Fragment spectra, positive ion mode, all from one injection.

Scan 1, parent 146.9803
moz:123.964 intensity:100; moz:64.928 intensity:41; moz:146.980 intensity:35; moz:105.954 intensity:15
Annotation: Reads as inorganic or metal-containing ion. Elutes at 493 s.

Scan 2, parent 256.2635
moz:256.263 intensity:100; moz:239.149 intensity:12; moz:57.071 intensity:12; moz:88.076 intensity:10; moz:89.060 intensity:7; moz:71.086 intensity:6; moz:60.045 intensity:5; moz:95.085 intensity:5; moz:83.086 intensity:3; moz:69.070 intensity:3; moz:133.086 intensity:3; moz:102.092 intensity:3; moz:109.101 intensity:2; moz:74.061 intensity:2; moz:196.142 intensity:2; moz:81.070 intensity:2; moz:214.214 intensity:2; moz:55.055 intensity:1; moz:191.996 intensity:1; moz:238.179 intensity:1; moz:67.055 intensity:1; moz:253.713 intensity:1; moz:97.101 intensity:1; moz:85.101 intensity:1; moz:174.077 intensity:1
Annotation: [M+H]+ of C16H33NO; a weak lead is Palmitamide, CCCCCCCCCCCCCCCC(N)=O or something close to it. Elutes at 503 s.
Candidates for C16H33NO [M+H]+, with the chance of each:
Palmitamide, CCCCCCCCCCCCCCCC(N)=O 0.58
other 0.42
Annotated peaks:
256.263 C16H34NO+ precursor
109.101 C8H13+
102.092 C5H12NO+
97.101 C7H13+
95.085 C7H11+
88.076 C4H10NO+
85.101 C6H13+
83.086 C6H11+
81.070 C6H9+
74.061 C3H8NO+
71.086 C5H11+
69.070 C5H9+
67.055 C5H7+
60.045 C2H6NO+
57.071 C4H9+
55.055 C4H7+

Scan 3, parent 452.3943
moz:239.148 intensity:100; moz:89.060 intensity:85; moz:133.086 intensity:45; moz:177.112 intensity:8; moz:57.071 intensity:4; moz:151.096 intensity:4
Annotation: Likely CCCCCCCCCCCCCCOCCOCCOCCOCCOCCO or a close isomer (C24H50O6, [M+NH4]+). Elutes at 485 s.
Candidates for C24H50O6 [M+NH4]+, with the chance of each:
CCCCCCCCCCCCCCOCCOCCOCCOCCOCCO 0.75
other 0.25
Annotated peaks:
239.148 C10H23O6+
151.096 C6H15O4+
57.071 C4H9+

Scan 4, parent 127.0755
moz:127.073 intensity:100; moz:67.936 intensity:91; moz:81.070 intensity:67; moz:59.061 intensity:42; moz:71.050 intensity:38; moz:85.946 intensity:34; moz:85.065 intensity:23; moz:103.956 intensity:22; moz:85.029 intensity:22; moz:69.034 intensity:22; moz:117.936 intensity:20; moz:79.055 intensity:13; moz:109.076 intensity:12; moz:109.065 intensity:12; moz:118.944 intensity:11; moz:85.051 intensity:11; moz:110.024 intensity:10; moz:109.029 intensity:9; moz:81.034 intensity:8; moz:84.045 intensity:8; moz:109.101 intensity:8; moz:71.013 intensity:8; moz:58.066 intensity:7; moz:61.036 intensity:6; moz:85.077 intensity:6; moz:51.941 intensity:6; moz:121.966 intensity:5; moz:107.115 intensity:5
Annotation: Composition C7H11O2+; not identified further. Elutes at 502 s.

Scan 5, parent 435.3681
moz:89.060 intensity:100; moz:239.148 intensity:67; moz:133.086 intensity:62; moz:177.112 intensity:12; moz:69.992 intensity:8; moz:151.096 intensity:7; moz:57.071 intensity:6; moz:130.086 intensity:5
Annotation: [M+H]+ of C24H50O6; a weak lead is CCCCCCCCCCCCCCOCCOCCOCCOCCOCCO or something close to it. Elutes at 487 s.
Candidates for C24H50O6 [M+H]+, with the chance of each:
CCCCCCCCCCCCCCOCCOCCOCCOCCOCCO 0.53
CCCCCCCCCCCCC(C)OCCOCCOCCOCCOCCO (in silico) 0.03
other 0.44
Annotated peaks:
239.148 C10H23O6+
151.096 C6H15O4+
57.071 C4H9+

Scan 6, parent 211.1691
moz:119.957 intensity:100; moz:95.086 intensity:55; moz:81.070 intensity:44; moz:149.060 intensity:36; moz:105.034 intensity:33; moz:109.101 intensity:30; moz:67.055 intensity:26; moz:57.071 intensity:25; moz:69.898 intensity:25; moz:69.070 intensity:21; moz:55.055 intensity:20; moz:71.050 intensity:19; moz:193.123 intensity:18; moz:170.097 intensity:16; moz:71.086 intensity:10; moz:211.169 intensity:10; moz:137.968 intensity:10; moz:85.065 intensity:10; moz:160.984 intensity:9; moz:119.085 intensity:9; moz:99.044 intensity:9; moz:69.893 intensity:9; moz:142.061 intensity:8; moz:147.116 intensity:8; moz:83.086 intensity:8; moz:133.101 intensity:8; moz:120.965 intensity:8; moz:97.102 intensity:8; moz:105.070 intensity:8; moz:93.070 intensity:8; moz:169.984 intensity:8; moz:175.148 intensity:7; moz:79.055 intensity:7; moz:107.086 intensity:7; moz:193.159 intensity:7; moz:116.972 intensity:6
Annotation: Composition C13H23O2+; not identified further. Elutes at 487 s.
Annotated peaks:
211.169 C13H23O2+ precursor
193.159 C13H21O+
175.148 C13H19+
147.116 C11H15+
133.101 C10H13+
109.101 C8H13+
107.086 C8H11+
105.070 C8H9+
99.044 C5H7O2+
97.102 C7H13+
95.086 C7H11+
93.070 C7H9+
85.065 C5H9O+
83.086 C6H11+
81.070 C6H9+
79.055 C6H7+
71.086 C5H11+
71.050 C4H7O+
69.070 C5H9+
67.055 C5H7+
57.071 C4H9+
55.055 C4H7+

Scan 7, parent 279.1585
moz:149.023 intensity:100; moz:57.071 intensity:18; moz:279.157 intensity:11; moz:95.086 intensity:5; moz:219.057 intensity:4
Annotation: [M+H]+ of C16H22O4; a weak lead is Dibutyl phthalate, CCCCOC(=O)c1ccccc1C(=O)OCCCC or something close to it. Elutes at 505 s.
Candidates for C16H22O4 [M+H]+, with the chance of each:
Dibutyl phthalate, CCCCOC(=O)c1ccccc1C(=O)OCCCC 0.66
Diisobutyl phthalate, CC(C)COC(=O)c1ccccc1C(=O)OCC(C)C 0.08
other 0.26
Annotated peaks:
279.157 C16H23O4+ precursor
149.023 C8H5O3+
95.086 C7H11+
57.071 C4H9+

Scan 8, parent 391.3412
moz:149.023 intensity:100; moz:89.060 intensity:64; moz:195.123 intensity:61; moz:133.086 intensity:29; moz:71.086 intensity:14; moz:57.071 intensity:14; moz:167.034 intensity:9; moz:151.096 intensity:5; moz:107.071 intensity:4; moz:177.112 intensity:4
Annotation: Composition C22H47O5+; not identified further. Likely class: Organooxygen compounds. Elutes at 487 s.
Annotated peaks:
195.123 C8H19O5+
151.096 C6H15O4+
107.071 C4H11O3+
71.086 C5H11+
57.071 C4H9+

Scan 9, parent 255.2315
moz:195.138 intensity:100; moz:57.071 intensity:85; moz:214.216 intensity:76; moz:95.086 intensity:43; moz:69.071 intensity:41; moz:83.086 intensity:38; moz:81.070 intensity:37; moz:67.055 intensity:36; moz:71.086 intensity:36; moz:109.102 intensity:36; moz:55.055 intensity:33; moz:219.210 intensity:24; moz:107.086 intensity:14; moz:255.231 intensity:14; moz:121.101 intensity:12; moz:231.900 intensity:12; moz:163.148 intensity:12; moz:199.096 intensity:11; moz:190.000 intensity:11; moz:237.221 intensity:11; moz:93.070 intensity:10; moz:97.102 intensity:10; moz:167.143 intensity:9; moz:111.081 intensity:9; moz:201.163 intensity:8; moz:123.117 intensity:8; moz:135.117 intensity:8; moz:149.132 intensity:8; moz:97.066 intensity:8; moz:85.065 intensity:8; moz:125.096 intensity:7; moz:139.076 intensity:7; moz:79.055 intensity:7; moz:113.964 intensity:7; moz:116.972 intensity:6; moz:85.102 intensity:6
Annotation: Composition C16H31O2+; not identified further. Likely class: Fatty Acyls. Elutes at 495 s.
Annotated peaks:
255.231 C16H31O2+ precursor
237.221 C16H29O+
219.210 C16H27+
167.143 C11H19O+
135.117 C10H15+
125.096 C8H13O+
123.117 C9H15+
121.101 C9H13+
111.081 C7H11O+
109.102 C8H13+
107.086 C8H11+
97.102 C7H13+
97.066 C6H9O+
95.086 C7H11+
93.070 C7H9+
85.102 C6H13+
85.065 C5H9O+
83.086 C6H11+
81.070 C6H9+
79.055 C6H7+
71.086 C5H11+
69.071 C5H9+
67.055 C5H7+
57.071 C4H9+
55.055 C4H7+

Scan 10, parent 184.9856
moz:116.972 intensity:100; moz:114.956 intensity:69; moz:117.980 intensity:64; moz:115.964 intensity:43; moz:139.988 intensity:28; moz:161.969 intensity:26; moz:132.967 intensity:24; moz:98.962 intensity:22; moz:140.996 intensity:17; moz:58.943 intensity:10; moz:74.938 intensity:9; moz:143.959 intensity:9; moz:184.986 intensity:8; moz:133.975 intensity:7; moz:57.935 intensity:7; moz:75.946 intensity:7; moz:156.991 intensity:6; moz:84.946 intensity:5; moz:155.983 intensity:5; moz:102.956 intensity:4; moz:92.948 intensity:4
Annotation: Reads as inorganic or metal-containing ion. Elutes at 499 s.

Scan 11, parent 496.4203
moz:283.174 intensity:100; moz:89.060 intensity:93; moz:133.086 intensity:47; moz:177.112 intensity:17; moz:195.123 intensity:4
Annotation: C26H58NO7+; most likely C26H54O7 as [M+NH4]+. No structure assigned. Elutes at 484 s.
Candidates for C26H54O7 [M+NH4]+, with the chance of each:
3,6,9,12,15,18-Hexaoxadotriacontan-1-ol, CCCCCCCCCCCCCCOCCOCCOCCOCCOCCOCCO 0.30
CCCCCCCCCCCCC(C)OCCOCCOCCOCCOCCOCCO (in silico) 0.07
other 0.63
Annotated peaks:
195.123 C8H19O5+

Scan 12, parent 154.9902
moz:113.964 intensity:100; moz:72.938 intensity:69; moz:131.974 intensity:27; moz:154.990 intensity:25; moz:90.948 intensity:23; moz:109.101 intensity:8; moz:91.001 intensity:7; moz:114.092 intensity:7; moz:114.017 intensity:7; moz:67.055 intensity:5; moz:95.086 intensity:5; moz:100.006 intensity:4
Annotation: Reads as inorganic or metal-containing ion. Elutes at 491 s.

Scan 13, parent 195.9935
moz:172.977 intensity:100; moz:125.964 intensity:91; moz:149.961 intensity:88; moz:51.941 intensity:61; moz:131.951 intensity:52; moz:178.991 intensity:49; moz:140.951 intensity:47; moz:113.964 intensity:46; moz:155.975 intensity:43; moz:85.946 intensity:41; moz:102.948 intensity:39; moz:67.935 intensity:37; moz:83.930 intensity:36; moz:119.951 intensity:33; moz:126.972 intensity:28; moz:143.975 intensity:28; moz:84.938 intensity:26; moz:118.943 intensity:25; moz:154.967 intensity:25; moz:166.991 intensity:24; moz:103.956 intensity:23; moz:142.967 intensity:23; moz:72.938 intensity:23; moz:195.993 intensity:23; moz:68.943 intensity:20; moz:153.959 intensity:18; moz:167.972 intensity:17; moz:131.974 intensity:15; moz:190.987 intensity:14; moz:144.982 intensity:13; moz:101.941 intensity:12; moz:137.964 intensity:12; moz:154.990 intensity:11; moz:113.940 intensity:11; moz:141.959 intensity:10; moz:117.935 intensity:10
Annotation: Reads as inorganic or metal-containing ion. Elutes at 501 s.

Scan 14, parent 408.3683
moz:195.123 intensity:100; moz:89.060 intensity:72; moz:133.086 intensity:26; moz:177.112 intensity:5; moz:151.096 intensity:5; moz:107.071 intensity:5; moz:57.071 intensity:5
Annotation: [M+NH4]+ of C22H46O5; a weak lead is 2-[2-[2-(2-tetradecoxyethoxy)ethoxy]ethoxy]ethanol, CCCCCCCCCCCCCCOCCOCCOCCOCCO or something close to it. Likely class: Organooxygen compounds. Elutes at 486 s.
Candidates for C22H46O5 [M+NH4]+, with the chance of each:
2-[2-[2-(2-tetradecoxyethoxy)ethoxy]ethoxy]ethanol, CCCCCCCCCCCCCCOCCOCCOCCOCCO 0.64
other 0.36
Annotated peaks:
195.123 C8H19O5+
151.096 C6H15O4+
107.071 C4H11O3+
57.071 C4H9+

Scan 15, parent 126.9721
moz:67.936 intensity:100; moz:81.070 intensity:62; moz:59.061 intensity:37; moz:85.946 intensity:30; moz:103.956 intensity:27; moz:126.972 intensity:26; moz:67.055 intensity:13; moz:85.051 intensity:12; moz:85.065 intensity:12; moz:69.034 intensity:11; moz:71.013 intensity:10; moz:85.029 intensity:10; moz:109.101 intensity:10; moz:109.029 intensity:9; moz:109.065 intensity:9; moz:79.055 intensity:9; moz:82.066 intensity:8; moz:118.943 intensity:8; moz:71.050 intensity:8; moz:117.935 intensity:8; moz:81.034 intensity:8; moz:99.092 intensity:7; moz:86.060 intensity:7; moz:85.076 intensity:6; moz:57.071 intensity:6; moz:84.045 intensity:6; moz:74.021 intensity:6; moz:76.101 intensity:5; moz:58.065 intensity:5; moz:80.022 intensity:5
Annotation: Reads as chromium adduct ion (CrC2H5NO2+). Elutes at 503 s.

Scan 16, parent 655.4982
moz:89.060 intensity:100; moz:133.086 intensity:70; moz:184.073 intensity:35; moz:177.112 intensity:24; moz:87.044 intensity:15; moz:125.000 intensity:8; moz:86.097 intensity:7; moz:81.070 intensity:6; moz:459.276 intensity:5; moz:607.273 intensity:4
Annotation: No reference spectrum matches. No confident formula. Small ions: 133.086 C6H13O3+, 89.060 C4H9O2+, 87.044 C4H7O2+, 86.097 C5H12N+, 81.070 C6H9+. Elutes at 484 s.

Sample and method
Mass spectrometer: Q Exactive
Sample: run type: blank; method: polar C18, positive mode, Q Exactive
Project: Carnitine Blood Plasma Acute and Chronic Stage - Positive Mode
